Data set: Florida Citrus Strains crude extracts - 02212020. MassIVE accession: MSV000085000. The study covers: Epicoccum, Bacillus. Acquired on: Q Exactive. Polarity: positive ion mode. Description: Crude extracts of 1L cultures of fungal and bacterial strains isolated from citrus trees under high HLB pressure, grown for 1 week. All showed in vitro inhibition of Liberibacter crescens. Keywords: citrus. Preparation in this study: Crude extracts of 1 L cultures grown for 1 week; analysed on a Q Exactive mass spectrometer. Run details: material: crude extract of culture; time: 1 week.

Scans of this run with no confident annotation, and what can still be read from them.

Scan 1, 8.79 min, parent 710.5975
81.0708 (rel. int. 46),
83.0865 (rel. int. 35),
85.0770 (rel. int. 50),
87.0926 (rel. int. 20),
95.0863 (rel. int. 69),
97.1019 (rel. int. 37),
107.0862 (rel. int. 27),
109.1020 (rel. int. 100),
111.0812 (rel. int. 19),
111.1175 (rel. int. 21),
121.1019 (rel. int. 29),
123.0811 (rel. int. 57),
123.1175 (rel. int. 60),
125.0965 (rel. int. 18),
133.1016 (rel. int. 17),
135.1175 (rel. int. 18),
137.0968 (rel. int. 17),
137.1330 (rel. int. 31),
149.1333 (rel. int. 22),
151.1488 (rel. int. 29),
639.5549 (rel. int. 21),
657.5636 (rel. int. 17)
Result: Likely formula C42H76O7 ([M+NH4]+, ion C42H80NO7+).
Assigned peaks: 81.0708 = C6H9+ | 83.0865 = C6H11+ | 95.0863 = C7H11+ | 97.1019 = C7H13+ | 107.0862 = C8H11+ | 109.1020 = C8H13+ | 111.0812 = C7H11O+ | 111.1175 = C8H15+ | 121.1019 = C9H13+ | 123.0811 = C8H11O+ | 123.1175 = C9H15+ | 125.0965 = C8H13O+ | 133.1016 = C10H13+ | 135.1175 = C10H15+ | 137.0968 = C9H13O+ | 137.1330 = C10H17+ | 149.1333 = C11H17+ | 151.1488 = C11H19+

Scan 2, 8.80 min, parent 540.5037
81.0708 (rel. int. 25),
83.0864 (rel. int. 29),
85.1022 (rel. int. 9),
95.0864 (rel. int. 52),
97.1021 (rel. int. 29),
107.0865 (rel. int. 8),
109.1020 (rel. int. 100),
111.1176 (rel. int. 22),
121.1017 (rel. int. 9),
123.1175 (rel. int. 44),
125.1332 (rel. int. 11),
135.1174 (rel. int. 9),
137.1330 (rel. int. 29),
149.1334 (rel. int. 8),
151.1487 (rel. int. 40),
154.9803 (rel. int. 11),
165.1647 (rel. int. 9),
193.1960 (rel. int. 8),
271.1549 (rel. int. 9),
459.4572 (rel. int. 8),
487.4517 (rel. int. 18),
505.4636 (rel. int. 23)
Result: Small ions: 165.1647 C12H21+, 151.1487 C11H19+, 149.1334 C11H17+, 137.1330 C10H17+, 135.1174 C10H15+, 125.1332 C9H17+, 123.1175 C9H15+, 121.1017 C9H13+, 111.1176 C8H15+, 109.1020 C8H13+, 107.0865 C8H11+, 97.1021 C7H13+, 95.0864 C7H11+, 83.0864 C6H11+, 81.0708 C6H9+. No formula scored well. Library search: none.

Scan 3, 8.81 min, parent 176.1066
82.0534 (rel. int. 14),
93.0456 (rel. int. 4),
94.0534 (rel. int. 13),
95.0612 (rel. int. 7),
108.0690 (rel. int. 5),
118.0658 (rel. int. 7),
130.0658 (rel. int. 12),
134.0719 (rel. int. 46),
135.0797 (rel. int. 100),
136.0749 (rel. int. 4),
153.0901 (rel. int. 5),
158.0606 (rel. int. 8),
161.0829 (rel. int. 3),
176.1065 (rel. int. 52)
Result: Precursor loses C2H6O to 130.0658. Small ions: 134.0719 C7H8N3+, 130.0658 C9H8N+, 118.0658 C8H8N+. No formula scored well. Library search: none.

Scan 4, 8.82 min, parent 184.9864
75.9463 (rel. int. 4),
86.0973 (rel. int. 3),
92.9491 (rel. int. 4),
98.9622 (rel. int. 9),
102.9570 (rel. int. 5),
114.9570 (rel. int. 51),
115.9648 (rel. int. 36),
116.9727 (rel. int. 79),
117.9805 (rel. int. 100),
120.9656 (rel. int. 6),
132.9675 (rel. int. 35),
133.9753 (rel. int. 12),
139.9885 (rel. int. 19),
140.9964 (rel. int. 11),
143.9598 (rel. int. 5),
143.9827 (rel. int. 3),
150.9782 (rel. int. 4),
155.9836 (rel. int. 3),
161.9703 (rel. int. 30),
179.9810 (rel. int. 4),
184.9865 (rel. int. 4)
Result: Reads as inorganic or metal-containing ion.

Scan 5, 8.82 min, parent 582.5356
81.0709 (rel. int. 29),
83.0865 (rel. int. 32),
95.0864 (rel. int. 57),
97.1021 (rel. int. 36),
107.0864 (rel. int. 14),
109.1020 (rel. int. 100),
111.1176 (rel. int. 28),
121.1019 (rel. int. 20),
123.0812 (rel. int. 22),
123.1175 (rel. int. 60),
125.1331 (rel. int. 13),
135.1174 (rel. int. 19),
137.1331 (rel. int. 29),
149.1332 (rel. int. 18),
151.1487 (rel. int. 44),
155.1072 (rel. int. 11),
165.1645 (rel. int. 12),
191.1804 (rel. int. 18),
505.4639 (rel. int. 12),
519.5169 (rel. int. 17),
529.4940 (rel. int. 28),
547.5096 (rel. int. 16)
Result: Small ions: 165.1645 C12H21+, 155.1072 C9H15O2+, 151.1487 C11H19+, 149.1332 C11H17+, 137.1331 C10H17+, 135.1174 C10H15+, 125.1331 C9H17+, 123.1175 C9H15+, 123.0812 C8H11O+, 121.1019 C9H13+, 111.1176 C8H15+, 109.1020 C8H13+, 107.0864 C8H11+, 97.1021 C7H13+, 95.0864 C7H11+, 83.0865 C6H11+, 81.0709 C6H9+. No formula scored well. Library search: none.

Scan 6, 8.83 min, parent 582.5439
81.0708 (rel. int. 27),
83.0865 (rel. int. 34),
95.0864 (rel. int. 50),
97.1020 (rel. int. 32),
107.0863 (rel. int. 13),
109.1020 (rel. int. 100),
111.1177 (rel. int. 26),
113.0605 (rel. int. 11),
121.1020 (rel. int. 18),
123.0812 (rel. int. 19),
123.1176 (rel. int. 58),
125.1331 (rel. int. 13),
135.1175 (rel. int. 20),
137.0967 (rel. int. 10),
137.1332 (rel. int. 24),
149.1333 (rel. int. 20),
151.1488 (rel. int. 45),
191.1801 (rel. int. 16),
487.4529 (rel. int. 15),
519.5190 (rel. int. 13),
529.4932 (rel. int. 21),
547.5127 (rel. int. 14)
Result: Small ions: 151.1488 C11H19+, 149.1333 C11H17+, 137.1332 C10H17+, 137.0967 C9H13O+, 135.1175 C10H15+, 125.1331 C9H17+, 123.1176 C9H15+, 123.0812 C8H11O+, 121.1020 C9H13+, 113.0605 C6H9O2+, 111.1177 C8H15+, 109.1020 C8H13+, 107.0863 C8H11+, 97.1020 C7H13+, 95.0864 C7H11+, 83.0865 C6H11+, 81.0708 C6H9+. No formula scored well. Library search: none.

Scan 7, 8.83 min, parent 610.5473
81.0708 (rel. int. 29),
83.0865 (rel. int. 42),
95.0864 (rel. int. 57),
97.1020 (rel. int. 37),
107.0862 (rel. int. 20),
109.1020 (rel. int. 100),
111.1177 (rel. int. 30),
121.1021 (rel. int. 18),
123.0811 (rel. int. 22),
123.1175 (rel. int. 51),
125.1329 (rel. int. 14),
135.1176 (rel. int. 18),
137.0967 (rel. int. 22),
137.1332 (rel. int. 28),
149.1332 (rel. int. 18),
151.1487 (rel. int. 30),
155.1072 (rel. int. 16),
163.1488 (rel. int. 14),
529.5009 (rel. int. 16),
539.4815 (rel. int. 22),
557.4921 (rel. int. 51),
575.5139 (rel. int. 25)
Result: Small ions: 163.1488 C12H19+, 155.1072 C9H15O2+, 151.1487 C11H19+, 149.1332 C11H17+, 137.1332 C10H17+, 137.0967 C9H13O+, 135.1176 C10H15+, 125.1329 C9H17+, 123.1175 C9H15+, 123.0811 C8H11O+, 121.1021 C9H13+, 111.1177 C8H15+, 109.1020 C8H13+, 107.0862 C8H11+, 97.1020 C7H13+, 95.0864 C7H11+, 83.0865 C6H11+, 81.0708 C6H9+. No formula scored well. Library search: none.

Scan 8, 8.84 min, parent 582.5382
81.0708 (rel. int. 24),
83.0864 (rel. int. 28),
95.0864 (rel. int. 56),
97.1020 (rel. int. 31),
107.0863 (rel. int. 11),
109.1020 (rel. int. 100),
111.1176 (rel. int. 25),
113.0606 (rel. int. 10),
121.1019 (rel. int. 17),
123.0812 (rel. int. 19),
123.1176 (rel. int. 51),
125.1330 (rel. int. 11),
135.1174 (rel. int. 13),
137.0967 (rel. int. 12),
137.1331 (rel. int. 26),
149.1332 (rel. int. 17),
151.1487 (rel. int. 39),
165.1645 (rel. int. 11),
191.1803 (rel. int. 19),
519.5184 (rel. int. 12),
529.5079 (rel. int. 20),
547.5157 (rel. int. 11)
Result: Small ions: 165.1645 C12H21+, 151.1487 C11H19+, 149.1332 C11H17+, 137.1331 C10H17+, 137.0967 C9H13O+, 135.1174 C10H15+, 125.1330 C9H17+, 123.1176 C9H15+, 123.0812 C8H11O+, 121.1019 C9H13+, 113.0606 C6H9O2+, 111.1176 C8H15+, 109.1020 C8H13+, 107.0863 C8H11+, 97.1020 C7H13+, 95.0864 C7H11+, 83.0864 C6H11+, 81.0708 C6H9+. No formula scored well. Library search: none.

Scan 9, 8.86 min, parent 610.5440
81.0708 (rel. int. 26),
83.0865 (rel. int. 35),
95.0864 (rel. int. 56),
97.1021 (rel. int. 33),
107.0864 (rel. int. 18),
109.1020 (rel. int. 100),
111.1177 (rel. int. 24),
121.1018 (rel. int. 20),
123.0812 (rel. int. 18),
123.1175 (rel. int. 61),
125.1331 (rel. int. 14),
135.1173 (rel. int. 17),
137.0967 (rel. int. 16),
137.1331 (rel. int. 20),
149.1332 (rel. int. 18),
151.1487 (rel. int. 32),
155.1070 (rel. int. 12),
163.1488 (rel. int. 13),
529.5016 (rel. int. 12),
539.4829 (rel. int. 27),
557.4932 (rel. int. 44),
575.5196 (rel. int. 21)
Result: Ranked ion formulas (unconfirmed): C37H72NO5+, score 0.66. If right, neutral C37H68O5, [M+NH4]+. Assuming C37H72NO5+: main product ions: 539.4829 C37H63O2+, 529.5016 C36H65O2+, 163.1488 C12H19+, 155.1070 C9H15O2+, 151.1487 C11H19+, 149.1332 C11H17+, 137.1331 C10H17+, 137.0967 C9H13O+, 135.1173 C10H15+, 125.1331 C9H17+, 123.1175 C9H15+, 123.0812 C8H11O+, 121.1018 C9H13+, 111.1177 C8H15+, 109.1020 C8H13+, 107.0864 C8H11+, 97.1021 C7H13+, 95.0864 C7H11+, 83.0865 C6H11+, 81.0708 C6H9+. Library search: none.

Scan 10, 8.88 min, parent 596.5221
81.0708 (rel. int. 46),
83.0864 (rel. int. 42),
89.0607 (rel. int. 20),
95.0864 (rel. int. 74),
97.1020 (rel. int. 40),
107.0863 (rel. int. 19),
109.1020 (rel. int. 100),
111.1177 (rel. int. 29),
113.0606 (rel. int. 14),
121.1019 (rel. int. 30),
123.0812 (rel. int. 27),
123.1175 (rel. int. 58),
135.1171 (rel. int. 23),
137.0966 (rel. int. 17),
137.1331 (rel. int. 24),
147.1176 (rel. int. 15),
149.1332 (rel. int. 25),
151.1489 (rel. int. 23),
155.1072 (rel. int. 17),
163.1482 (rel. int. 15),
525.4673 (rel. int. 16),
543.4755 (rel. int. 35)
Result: Small ions: 155.1072 C9H15O2+, 151.1489 C11H19+, 149.1332 C11H17+, 147.1176 C11H15+, 137.1331 C10H17+, 137.0966 C9H13O+, 135.1171 C10H15+, 123.1175 C9H15+, 123.0812 C8H11O+, 121.1019 C9H13+, 113.0606 C6H9O2+, 111.1177 C8H15+, 109.1020 C8H13+, 107.0863 C8H11+, 97.1020 C7H13+, 95.0864 C7H11+, 89.0607 C4H9O2+, 83.0864 C6H11+, 81.0708 C6H9+. Often a marker: 89.0607 (polyethylene glycol unit); isomers are possible. No formula scored well. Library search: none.

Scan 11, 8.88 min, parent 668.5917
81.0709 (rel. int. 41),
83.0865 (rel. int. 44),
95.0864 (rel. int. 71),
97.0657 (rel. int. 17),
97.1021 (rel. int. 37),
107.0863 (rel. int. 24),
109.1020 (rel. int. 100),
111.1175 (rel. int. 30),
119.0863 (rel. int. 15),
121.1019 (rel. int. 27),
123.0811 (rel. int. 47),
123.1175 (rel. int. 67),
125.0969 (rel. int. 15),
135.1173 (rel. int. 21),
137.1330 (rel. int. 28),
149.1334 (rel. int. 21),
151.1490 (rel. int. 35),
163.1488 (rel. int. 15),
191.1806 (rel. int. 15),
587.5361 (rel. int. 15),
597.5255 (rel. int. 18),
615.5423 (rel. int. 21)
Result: Small ions: 163.1488 C12H19+, 151.1490 C11H19+, 149.1334 C11H17+, 137.1330 C10H17+, 135.1173 C10H15+, 125.0969 C8H13O+, 123.1175 C9H15+, 123.0811 C8H11O+, 121.1019 C9H13+, 119.0863 C9H11+, 111.1175 C8H15+, 109.1020 C8H13+, 107.0863 C8H11+, 97.1021 C7H13+, 97.0657 C6H9O+, 95.0864 C7H11+, 83.0865 C6H11+. No formula scored well. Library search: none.

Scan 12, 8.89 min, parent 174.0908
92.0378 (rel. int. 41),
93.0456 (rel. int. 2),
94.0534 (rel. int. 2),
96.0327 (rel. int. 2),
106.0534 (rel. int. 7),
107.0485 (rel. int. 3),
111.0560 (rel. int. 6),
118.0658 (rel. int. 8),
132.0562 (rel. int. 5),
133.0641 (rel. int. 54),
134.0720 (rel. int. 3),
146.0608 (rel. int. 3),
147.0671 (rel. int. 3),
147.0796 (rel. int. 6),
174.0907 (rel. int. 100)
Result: Precursor loses HCN to 147.0796. Small ions: 147.0671 C7H7N4+, 134.0720 C7H8N3+, 132.0562 C7H6N3+, 118.0658 C8H8N+. No formula scored well. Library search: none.

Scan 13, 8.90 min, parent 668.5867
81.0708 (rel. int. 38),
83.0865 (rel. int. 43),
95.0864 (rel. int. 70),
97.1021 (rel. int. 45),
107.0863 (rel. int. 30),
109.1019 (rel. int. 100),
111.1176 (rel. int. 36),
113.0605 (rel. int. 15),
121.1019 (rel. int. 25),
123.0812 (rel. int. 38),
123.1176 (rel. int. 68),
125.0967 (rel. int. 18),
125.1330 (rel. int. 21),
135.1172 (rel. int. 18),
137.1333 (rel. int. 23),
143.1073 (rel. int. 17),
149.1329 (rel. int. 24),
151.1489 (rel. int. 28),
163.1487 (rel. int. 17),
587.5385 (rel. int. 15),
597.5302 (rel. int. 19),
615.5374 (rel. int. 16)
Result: Ranked ion formulas (unconfirmed): C40H78NO6+, score 0.55. If right, neutral C40H74O6, [M+NH4]+. Assuming C40H78NO6+: main product ions: 615.5374 C40H71O4+, 163.1487 C12H19+, 151.1489 C11H19+, 149.1329 C11H17+, 143.1073 C8H15O2+, 137.1333 C10H17+, 135.1172 C10H15+, 125.1330 C9H17+, 125.0967 C8H13O+, 123.1176 C9H15+, 123.0812 C8H11O+, 121.1019 C9H13+, 113.0605 C6H9O2+, 111.1176 C8H15+, 109.1019 C8H13+, 107.0863 C8H11+, 97.1021 C7H13+, 95.0864 C7H11+, 83.0865 C6H11+, 81.0708 C6H9+. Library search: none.

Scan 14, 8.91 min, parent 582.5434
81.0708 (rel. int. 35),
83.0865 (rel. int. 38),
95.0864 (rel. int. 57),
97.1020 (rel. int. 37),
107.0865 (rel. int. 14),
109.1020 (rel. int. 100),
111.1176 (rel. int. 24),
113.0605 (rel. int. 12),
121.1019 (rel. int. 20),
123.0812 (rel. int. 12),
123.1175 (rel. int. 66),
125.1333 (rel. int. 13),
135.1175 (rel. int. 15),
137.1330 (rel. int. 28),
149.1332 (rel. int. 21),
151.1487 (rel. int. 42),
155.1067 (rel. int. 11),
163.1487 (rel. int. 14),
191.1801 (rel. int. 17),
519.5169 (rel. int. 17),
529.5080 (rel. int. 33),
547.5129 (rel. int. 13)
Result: Small ions: 163.1487 C12H19+, 151.1487 C11H19+, 149.1332 C11H17+, 137.1330 C10H17+, 135.1175 C10H15+, 125.1333 C9H17+, 123.1175 C9H15+, 123.0812 C8H11O+, 121.1019 C9H13+, 113.0605 C6H9O2+, 111.1176 C8H15+, 109.1020 C8H13+, 107.0865 C8H11+, 97.1020 C7H13+, 95.0864 C7H11+, 83.0865 C6H11+, 81.0708 C6H9+. No formula scored well. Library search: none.

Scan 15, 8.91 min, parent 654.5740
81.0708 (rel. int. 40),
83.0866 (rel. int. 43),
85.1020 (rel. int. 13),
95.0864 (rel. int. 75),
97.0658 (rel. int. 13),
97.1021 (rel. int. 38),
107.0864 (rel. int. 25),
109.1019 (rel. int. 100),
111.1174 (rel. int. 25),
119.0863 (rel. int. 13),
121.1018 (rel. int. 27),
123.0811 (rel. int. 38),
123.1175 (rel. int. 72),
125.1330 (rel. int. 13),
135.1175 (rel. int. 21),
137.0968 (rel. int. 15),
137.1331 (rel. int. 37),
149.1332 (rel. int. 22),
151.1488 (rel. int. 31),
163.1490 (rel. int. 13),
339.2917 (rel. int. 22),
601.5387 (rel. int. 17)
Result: Small ions: 163.1490 C12H19+, 151.1488 C11H19+, 149.1332 C11H17+, 137.1331 C10H17+, 137.0968 C9H13O+, 135.1175 C10H15+, 125.1330 C9H17+, 123.1175 C9H15+, 123.0811 C8H11O+, 121.1018 C9H13+, 119.0863 C9H11+, 111.1174 C8H15+, 109.1019 C8H13+, 107.0864 C8H11+, 97.1021 C7H13+, 97.0658 C6H9O+, 95.0864 C7H11+, 85.1020 C6H13+, 83.0866 C6H11+, 81.0708 C6H9+. No formula scored well. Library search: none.

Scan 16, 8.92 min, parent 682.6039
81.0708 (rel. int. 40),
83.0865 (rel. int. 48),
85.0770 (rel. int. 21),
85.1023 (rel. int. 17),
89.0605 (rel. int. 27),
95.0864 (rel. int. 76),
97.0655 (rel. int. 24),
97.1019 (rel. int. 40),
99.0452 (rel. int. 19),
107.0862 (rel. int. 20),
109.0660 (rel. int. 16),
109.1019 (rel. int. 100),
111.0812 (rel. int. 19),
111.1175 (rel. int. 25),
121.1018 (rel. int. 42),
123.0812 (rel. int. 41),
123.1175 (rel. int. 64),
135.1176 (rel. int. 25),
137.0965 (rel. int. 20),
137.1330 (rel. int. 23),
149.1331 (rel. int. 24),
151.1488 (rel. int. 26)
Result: Small ions: 151.1488 C11H19+, 149.1331 C11H17+, 137.1330 C10H17+, 137.0965 C9H13O+, 135.1176 C10H15+, 123.1175 C9H15+, 123.0812 C8H11O+, 121.1018 C9H13+, 111.1175 C8H15+, 111.0812 C7H11O+, 109.1019 C8H13+, 107.0862 C8H11+, 97.1019 C7H13+, 97.0655 C6H9O+, 95.0864 C7H11+, 89.0605 C4H9O2+, 85.0770 C4H9N2+, 83.0865 C6H11+, 81.0708 C6H9+. Often a marker: 89.0605 (polyethylene glycol unit); isomers are possible. No formula scored well. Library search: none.

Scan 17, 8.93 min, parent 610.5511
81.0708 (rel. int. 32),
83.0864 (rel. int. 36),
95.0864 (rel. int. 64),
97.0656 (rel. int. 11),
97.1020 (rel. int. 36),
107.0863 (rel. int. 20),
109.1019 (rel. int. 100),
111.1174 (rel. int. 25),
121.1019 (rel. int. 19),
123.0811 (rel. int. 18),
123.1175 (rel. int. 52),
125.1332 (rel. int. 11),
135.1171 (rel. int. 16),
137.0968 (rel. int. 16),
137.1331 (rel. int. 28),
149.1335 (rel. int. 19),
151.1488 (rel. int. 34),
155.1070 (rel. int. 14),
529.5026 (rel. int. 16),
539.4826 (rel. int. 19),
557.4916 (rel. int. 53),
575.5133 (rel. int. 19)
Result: Precursor loses H2O + NH3 to 575.5133. Small ions: 151.1488 C11H19+, 149.1335 C11H17+, 137.1331 C10H17+, 137.0968 C9H13O+, 135.1171 C10H15+, 125.1332 C9H17+, 123.1175 C9H15+, 123.0811 C8H11O+, 121.1019 C9H13+, 111.1174 C8H15+, 109.1019 C8H13+, 107.0863 C8H11+, 97.1020 C7H13+, 97.0656 C6H9O+, 95.0864 C7H11+, 83.0864 C6H11+, 81.0708 C6H9+. No formula scored well. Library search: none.

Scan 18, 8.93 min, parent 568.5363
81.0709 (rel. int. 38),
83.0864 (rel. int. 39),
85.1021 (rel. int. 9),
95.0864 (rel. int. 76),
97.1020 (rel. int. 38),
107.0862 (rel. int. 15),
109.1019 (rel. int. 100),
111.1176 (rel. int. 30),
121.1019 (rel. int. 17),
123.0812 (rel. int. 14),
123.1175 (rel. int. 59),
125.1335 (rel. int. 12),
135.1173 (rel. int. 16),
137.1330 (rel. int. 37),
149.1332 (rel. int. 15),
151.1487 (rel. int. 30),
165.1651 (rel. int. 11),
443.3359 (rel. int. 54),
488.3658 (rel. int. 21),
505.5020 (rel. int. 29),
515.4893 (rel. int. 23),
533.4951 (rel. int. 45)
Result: Small ions: 165.1651 C12H21+, 151.1487 C11H19+, 149.1332 C11H17+, 137.1330 C10H17+, 135.1173 C10H15+, 125.1335 C9H17+, 123.1175 C9H15+, 123.0812 C8H11O+, 121.1019 C9H13+, 111.1176 C8H15+, 109.1019 C8H13+, 107.0862 C8H11+, 97.1020 C7H13+, 95.0864 C7H11+, 85.1021 C6H13+, 83.0864 C6H11+, 81.0709 C6H9+. No formula scored well. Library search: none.

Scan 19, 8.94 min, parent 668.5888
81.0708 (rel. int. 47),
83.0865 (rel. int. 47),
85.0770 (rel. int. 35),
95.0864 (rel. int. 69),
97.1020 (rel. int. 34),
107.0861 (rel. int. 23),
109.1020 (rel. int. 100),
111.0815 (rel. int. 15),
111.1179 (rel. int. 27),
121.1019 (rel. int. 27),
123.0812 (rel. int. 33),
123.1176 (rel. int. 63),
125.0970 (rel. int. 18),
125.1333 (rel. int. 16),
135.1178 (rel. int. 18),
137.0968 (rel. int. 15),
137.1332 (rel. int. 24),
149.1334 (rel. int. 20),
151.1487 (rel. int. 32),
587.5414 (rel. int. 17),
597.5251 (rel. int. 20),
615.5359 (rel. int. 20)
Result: Small ions: 151.1487 C11H19+, 149.1334 C11H17+, 137.1332 C10H17+, 137.0968 C9H13O+, 135.1178 C10H15+, 125.1333 C9H17+, 125.0970 C8H13O+, 123.1176 C9H15+, 123.0812 C8H11O+, 121.1019 C9H13+, 111.1179 C8H15+, 111.0815 C7H11O+, 109.1020 C8H13+, 107.0861 C8H11+, 97.1020 C7H13+, 95.0864 C7H11+, 85.0770 C4H9N2+, 83.0865 C6H11+, 81.0708 C6H9+. No formula scored well. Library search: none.

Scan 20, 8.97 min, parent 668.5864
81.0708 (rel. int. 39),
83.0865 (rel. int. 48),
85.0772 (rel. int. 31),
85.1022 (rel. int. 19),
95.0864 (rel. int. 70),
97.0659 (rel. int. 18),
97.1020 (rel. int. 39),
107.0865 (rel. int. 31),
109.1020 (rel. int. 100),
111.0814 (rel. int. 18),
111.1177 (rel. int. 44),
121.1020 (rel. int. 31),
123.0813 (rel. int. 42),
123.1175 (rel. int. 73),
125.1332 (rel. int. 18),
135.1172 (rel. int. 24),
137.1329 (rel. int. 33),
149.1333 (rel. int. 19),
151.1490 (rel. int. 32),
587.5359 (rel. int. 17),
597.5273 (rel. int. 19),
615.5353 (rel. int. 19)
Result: Ranked ion formulas (unconfirmed): C40H78NO6+, score 0.62. If right, neutral C40H74O6, [M+NH4]+. Assuming C40H78NO6+: fragments: 615.5353 C40H71O4+, 597.5273 C40H69O3+, 151.1490 C11H19+, 149.1333 C11H17+, 137.1329 C10H17+, 135.1172 C10H15+, 125.1332 C9H17+, 123.1175 C9H15+, 123.0813 C8H11O+, 121.1020 C9H13+, 111.1177 C8H15+, 111.0814 C7H11O+, 109.1020 C8H13+, 107.0865 C8H11+, 97.1020 C7H13+, 97.0659 C6H9O+, 95.0864 C7H11+, 85.1022 C6H13+, 83.0865 C6H11+, 81.0708 C6H9+. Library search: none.

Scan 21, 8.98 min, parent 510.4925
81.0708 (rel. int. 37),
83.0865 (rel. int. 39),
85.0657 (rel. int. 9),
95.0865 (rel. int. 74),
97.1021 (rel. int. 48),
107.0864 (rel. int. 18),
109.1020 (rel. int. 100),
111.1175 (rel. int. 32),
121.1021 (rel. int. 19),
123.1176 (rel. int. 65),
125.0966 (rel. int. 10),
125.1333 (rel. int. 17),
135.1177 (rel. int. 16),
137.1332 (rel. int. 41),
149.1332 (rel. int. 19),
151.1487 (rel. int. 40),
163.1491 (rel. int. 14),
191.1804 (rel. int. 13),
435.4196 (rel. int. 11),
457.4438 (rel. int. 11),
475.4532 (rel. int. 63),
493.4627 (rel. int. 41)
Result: Small ions: 163.1491 C12H19+, 151.1487 C11H19+, 149.1332 C11H17+, 137.1332 C10H17+, 135.1177 C10H15+, 125.1333 C9H17+, 125.0966 C8H13O+, 123.1176 C9H15+, 121.1021 C9H13+, 111.1175 C8H15+, 109.1020 C8H13+, 107.0864 C8H11+, 97.1021 C7H13+, 95.0865 C7H11+, 85.0657 C5H9O+, 83.0865 C6H11+, 81.0708 C6H9+. No formula scored well. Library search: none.

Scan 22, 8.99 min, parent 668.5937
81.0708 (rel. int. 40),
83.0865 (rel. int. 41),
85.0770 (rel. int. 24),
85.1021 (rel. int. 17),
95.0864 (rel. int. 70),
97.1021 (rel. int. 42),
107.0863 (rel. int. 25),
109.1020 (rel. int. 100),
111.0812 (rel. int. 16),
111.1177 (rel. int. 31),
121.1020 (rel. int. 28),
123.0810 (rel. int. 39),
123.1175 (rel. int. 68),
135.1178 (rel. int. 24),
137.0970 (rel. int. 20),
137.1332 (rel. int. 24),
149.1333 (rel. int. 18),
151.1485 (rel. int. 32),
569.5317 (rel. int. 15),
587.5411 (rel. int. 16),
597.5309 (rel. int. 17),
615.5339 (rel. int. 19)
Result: Small ions: 151.1485 C11H19+, 149.1333 C11H17+, 137.1332 C10H17+, 137.0970 C9H13O+, 135.1178 C10H15+, 123.1175 C9H15+, 123.0810 C8H11O+, 121.1020 C9H13+, 111.1177 C8H15+, 111.0812 C7H11O+, 109.1020 C8H13+, 107.0863 C8H11+, 97.1021 C7H13+, 95.0864 C7H11+, 85.1021 C6H13+, 85.0770 C4H9N2+, 83.0865 C6H11+, 81.0708 C6H9+. No formula scored well. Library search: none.
